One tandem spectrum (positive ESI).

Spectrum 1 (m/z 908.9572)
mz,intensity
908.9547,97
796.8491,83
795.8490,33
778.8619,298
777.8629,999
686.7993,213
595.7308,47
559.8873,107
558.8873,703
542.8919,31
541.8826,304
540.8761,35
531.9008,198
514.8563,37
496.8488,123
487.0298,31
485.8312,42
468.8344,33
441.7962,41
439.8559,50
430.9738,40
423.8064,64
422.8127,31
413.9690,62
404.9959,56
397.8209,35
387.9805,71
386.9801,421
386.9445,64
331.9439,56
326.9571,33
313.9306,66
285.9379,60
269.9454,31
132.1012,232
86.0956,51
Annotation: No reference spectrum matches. Formula: undetermined. Fragments with one fitting formula: 132.1012 C6H14NO2+, 86.0956 C5H12N+. RT = 33 s

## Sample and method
Organism or sample type: Homo sapiens
Acquired on: maXis
Study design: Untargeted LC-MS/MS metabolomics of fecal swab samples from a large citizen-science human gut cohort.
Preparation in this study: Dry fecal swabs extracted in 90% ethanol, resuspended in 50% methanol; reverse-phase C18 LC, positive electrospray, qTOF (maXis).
Clinical group: unhealthy (not otherwise specified)
Extract: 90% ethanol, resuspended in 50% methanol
Material: feces
Study: AmericanGut3K dataset
Accession: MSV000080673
